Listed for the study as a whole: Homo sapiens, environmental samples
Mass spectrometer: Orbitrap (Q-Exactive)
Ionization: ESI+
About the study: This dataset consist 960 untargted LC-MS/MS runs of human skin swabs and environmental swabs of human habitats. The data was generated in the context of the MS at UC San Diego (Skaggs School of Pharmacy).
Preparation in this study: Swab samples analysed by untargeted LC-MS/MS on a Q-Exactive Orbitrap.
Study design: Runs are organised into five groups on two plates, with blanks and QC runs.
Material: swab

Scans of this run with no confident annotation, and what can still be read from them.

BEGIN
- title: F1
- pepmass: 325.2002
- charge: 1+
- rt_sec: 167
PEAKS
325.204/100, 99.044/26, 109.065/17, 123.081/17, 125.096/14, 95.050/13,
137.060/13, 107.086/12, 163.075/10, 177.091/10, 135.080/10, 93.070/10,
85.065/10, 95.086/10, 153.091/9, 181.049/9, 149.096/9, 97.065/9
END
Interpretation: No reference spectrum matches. Formula candidates: C18H29O5+ (score 0.83, explains 100%). If C18H29O5+: fragment formulas: 181.049 C9H9O4+, 177.091 C11H13O2+, 163.075 C10H11O2+, 137.060 C8H9O2+, 109.065 C7H9O+, 107.086 C8H11+, 99.044 C5H7O2+, 97.065 C6H9O+, 95.086 C7H11+, 95.050 C6H7O+, 93.070 C7H9+, 85.065 C5H9O+.

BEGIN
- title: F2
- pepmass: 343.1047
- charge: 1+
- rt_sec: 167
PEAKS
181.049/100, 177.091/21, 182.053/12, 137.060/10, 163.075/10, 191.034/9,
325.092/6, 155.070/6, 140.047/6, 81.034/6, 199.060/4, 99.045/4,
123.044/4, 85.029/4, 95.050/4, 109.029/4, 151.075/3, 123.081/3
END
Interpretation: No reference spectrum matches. Formula candidates: C14H20N2O6P+ (score 0.72, explains 95%). The first would be C14H19N2O6P as [M+H]+. If C14H20N2O6P+: fragments: 177.091 C11H13O2+, 163.075 C10H11O2+, 155.070 C8H11O3+, 140.047 C3H11NO3P+, 137.060 C8H9O2+, 123.044 C7H7O2+, 99.045 C5H7O2+, 85.029 C4H5O2+, 81.034 C5H5O+.

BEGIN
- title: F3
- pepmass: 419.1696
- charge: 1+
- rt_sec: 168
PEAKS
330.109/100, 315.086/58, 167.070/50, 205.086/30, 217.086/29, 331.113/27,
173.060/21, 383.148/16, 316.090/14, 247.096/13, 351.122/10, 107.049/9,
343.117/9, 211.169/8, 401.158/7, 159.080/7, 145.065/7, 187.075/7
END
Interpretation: Likely syringaresinol, COc1cc(C2OCC3C(c4cc(OC)c(O)c(OC)c4)OCC23)cc(OC)c1O or a close isomer (C22H26O8, [M+H]+).
Possible structures for C22H26O8 [M+H]+ (probability): syringaresinol, COc1cc(C2OCC3C(c4cc(OC)c(O)c(OC)c4)OCC23)cc(OC)c1O (43%) | not listed (57%)
Fragment ions: 107.049 C7H7O+ | 145.065 C10H9O+ | 159.080 C11H11O+ | 167.070 C9H11O3+ | 173.060 C11H9O2+ | 187.075 C12H11O2+ | 205.086 C12H13O3+ | 217.086 C13H13O3+ | 247.096 C14H15O4+ | 315.086 C17H15O6+ | 330.109 C18H18O6+• | 343.117 C19H19O6+ | 351.122 C21H19O5+ | 383.148 C22H23O6+ | 401.158 C22H25O7+

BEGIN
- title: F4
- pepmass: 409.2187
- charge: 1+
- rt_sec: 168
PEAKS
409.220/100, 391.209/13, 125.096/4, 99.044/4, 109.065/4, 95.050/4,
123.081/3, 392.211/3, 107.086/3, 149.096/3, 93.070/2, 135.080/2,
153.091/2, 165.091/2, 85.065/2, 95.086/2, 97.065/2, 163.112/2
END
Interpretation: C20H34NaO7+; most likely C20H34O7 as [M+Na]+. No structure assigned.
Fragment ions: 85.065 C5H9O+ | 93.070 C7H9+ | 95.050 C6H7O+ | 95.086 C7H11+ | 97.065 C6H9O+ | 99.044 C5H7O2+ | 107.086 C8H11+ | 109.065 C7H9O+ | 163.112 C11H15O+ | 165.091 C10H13O2+ | 391.209 C20H32NaO6+ | 409.220 C20H34NaO7+ precursor

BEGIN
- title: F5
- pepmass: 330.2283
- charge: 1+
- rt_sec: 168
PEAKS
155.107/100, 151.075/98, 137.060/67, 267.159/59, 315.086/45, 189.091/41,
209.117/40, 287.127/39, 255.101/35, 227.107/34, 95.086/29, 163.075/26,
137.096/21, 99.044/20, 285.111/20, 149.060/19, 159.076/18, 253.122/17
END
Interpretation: C17H32NO5+; most likely C17H28O5 as [M+NH4]+. No structure assigned. A better scan would help confirm this.
Fragment ions: 95.086 C7H11+ | 99.044 C5H7O2+ | 137.060 C8H9O2+ | 137.096 C9H13O+ | 149.060 C9H9O2+ | 151.075 C9H11O2+ | 155.107 C9H15O2+ | 163.075 C10H11O2+ | 267.159 C15H23O4+

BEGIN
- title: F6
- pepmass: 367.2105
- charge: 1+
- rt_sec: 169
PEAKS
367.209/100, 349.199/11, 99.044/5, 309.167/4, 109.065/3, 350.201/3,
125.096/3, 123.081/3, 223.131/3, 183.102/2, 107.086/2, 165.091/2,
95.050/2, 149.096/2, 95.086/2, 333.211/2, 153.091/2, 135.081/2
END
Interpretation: Best ion formula, uncertain: C18H32NaO6+.
Fragment ions: 95.050 C6H7O+ | 95.086 C7H11+ | 99.044 C5H7O2+ | 107.086 C8H11+ | 109.065 C7H9O+ | 165.091 C10H13O2+ | 183.102 C10H15O3+ | 223.131 C11H20NaO3+ | 309.167 C15H26NaO5+ | 349.199 C18H30NaO5+ | 367.209 C18H32NaO6+ precursor

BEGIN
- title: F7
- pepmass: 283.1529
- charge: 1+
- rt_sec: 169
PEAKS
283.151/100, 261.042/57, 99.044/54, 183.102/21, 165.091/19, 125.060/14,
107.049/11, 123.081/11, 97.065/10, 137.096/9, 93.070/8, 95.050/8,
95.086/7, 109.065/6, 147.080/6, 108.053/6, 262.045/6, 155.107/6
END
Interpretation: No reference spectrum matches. No confident formula. Mass differences fit C6H10O4 to 137.096. Fragments with one fitting formula: 109.065 C7H9O+, 107.049 C7H7O+, 99.044 C5H7O2+, 97.065 C6H9O+, 95.086 C7H11+, 95.050 C6H7O+, 93.070 C7H9+.

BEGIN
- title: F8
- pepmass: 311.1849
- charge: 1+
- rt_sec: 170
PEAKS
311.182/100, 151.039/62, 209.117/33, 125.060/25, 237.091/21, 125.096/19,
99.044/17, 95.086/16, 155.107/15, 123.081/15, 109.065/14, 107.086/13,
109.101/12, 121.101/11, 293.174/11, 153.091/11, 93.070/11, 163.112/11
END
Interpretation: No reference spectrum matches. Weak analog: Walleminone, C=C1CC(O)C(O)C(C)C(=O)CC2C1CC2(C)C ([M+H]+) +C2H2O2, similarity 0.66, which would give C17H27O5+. Formula candidates: C17H27O5+ (score 0.90, explains 90%). If C17H27O5+: main product ions: 293.174 C17H25O4+, 209.117 C12H17O3+, 163.112 C11H15O+, 155.107 C9H15O2+, 151.039 C8H7O3+, 125.060 C7H9O2+, 109.101 C8H13+, 109.065 C7H9O+, 107.086 C8H11+, 99.044 C5H7O2+, 95.086 C7H11+, 93.070 C7H9+. Mass differences fit H2O to 293.174.

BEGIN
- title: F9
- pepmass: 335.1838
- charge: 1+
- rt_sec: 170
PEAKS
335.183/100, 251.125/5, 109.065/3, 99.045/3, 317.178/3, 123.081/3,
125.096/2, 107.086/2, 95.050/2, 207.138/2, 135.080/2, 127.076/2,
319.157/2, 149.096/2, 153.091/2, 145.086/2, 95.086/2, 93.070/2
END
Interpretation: C17H28NaO5+; most likely C17H28O5 as [M+Na]+. No structure assigned. A better scan would help confirm this.
Fragment ions: 93.070 C7H9+ | 95.050 C6H7O+ | 95.086 C7H11+ | 99.045 C5H7O2+ | 107.086 C8H11+ | 109.065 C7H9O+ | 127.076 C7H11O2+ | 145.086 C7H13O3+ | 207.138 C13H19O2+ | 251.125 C12H20NaO4+ | 335.183 C17H28NaO5+ precursor

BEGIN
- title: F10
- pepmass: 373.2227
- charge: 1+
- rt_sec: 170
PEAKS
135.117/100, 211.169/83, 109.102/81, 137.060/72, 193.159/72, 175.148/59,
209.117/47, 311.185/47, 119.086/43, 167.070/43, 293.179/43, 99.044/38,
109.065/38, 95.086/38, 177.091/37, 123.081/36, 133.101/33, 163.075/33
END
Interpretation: C19H33O7+; most likely C19H32O7 as [M+H]+. No structure assigned. A better scan would help confirm this.
Fragment ions: 95.086 C7H11+ | 99.044 C5H7O2+ | 109.065 C7H9O+ | 109.102 C8H13+ | 119.086 C9H11+ | 135.117 C10H15+ | 137.060 C8H9O2+ | 163.075 C10H11O2+ | 167.070 C9H11O3+ | 175.148 C13H19+ | 177.091 C11H13O2+ | 193.159 C13H21O+ | 209.117 C12H17O3+ | 211.169 C13H23O2+ | 311.185 C17H27O5+

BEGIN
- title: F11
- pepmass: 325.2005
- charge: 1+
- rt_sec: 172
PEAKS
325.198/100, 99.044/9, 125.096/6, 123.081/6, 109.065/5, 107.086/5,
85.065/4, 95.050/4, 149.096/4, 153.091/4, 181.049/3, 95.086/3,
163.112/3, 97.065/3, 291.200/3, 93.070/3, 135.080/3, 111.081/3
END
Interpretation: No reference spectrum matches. Formula candidates: C18H29O5+ (score 0.80, explains 95%). If C18H29O5+: main product ions: 181.049 C9H9O4+, 163.112 C11H15O+, 111.081 C7H11O+, 109.065 C7H9O+, 107.086 C8H11+, 99.044 C5H7O2+, 97.065 C6H9O+, 95.086 C7H11+, 95.050 C6H7O+, 93.070 C7H9+, 85.065 C5H9O+.

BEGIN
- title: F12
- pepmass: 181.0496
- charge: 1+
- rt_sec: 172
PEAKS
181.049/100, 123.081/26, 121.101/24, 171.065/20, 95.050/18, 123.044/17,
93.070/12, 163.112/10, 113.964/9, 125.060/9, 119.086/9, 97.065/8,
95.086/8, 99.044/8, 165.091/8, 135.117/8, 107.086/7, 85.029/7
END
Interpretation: Ion formula C9H9O4+; adduct and structure open.

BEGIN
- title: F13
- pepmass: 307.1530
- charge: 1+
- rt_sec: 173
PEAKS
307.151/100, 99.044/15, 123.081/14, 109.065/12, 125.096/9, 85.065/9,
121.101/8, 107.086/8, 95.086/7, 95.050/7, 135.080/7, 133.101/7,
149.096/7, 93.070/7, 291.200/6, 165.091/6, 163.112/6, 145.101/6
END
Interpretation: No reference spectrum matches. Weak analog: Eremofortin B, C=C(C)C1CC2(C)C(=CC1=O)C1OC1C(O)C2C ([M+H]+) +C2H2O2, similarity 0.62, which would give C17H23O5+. Formula candidates: C17H23O5+ (score 0.73, explains 95%). The first would be C17H22O5 as [M+H]+. If C17H23O5+: main product ions: 165.091 C10H13O2+, 163.112 C11H15O+, 145.101 C11H13+, 109.065 C7H9O+, 107.086 C8H11+, 99.044 C5H7O2+, 95.086 C7H11+, 95.050 C6H7O+, 93.070 C7H9+, 85.065 C5H9O+. Mass differences fit C6H10O5 to 145.101.

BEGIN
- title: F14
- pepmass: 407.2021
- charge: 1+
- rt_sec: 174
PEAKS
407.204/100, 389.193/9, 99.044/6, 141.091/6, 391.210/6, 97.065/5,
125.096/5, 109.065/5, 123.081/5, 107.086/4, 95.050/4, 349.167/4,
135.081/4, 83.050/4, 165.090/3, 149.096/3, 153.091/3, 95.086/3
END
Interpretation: C20H32NaO7+; most likely C20H32O7 as [M+Na]+. No structure assigned. A better scan would help confirm this.
Fragment ions: 83.050 C5H7O+ | 95.050 C6H7O+ | 95.086 C7H11+ | 97.065 C6H9O+ | 99.044 C5H7O2+ | 107.086 C8H11+ | 109.065 C7H9O+ | 141.091 C8H13O2+ | 165.090 C10H13O2+ | 389.193 C20H30NaO6+ | 407.204 C20H32NaO7+ precursor

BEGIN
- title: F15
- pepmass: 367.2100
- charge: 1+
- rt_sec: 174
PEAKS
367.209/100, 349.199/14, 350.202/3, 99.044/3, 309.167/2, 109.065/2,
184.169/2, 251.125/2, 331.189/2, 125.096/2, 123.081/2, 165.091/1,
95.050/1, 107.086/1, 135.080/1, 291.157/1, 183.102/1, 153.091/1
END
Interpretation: C18H32NaO6+; most likely C18H32O6 as [M+Na]+. No structure assigned.
Possible structures for C18H32O6 [M+Na]+ (probability): delta14-9-PhytoF, CCC(O)C=CC(O)C1CC(O)C(CCCCCCCC(=O)O)O1 (9%) | delta10-13-PhytoF, CCC1OC(C(O)C=CC(O)CCCCCCCC(=O)O)CC1O (5%) | FA 18:2+4O, CCC(O)C1CC(O)C(C=CC(O)CCCCCCCC(=O)O)O1 (4%) | delta14-10-PhytoF, CCC(O)C=CC1OC(C(O)CCCCCCCC(=O)O)CC1O (3%) | not listed (79%)
Fragment ions: 95.050 C6H7O+ | 99.044 C5H7O2+ | 107.086 C8H11+ | 109.065 C7H9O+ | 165.091 C10H13O2+ | 183.102 C10H15O3+ | 251.125 C12H20NaO4+ | 291.157 C15H24NaO4+ | 309.167 C15H26NaO5+ | 349.199 C18H30NaO5+ | 367.209 C18H32NaO6+ precursor
